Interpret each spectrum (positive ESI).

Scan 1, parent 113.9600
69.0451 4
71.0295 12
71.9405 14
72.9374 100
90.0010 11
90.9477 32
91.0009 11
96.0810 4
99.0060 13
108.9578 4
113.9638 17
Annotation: Reads as inorganic or metal-containing ion. It comes off at 7.6 min.

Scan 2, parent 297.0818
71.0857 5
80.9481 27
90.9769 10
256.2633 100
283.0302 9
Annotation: Reads as metal adduct ion. A better scan would help confirm this. It comes off at 7.6 min.

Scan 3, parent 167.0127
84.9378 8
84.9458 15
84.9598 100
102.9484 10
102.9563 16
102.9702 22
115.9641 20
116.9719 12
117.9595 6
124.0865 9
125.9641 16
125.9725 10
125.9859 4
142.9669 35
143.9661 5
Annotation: Reads as inorganic or metal-containing ion. It comes off at 7.6 min.

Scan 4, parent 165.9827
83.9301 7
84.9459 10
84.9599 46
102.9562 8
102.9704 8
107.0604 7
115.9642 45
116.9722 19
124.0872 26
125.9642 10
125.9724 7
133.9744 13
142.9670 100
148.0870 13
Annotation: Reads as inorganic or metal-containing ion. It comes off at 7.6 min.

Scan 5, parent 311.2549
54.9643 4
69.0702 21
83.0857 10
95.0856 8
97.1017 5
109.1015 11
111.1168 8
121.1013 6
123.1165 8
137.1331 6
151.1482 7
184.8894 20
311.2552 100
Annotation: Fragments with one fitting formula: 111.1168 C8H15+, 109.1015 C8H13+, 97.1017 C7H13+, 95.0856 C7H11+, 83.0857 C6H11+, 69.0702 C5H9+. It comes off at 7.6 min.

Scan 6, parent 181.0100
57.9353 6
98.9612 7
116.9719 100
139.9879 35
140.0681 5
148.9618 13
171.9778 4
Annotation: Reads as inorganic or metal-containing ion. It comes off at 7.6 min.

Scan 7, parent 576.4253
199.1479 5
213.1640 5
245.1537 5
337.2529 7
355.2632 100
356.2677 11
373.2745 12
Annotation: Best ion formula, uncertain: C34H58NO6+. It comes off at 7.6 min.
Peak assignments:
- 373.2745: C24H37O3+
- 355.2632: C24H35O2+
- 245.1537: C16H21O2+
- 213.1640: C16H21+
- 199.1479: C15H19+

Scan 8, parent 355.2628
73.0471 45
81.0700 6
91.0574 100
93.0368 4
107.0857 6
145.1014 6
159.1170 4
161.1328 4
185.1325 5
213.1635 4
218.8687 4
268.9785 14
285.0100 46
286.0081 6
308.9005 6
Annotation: Reads as siloxane background ion. It comes off at 7.6 min.

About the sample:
Species: Rattus norvegicus
Instrument: Q Exactive
Preparation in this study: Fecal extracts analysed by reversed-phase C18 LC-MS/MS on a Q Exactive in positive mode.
Sample: treatment: prebiotic diet; material: feces; setting: chronic disruption of rhythms
Project: ONR Primary - Rat - fecal
Tags: ONR, Stool, metabolomics, sleep, GNPS
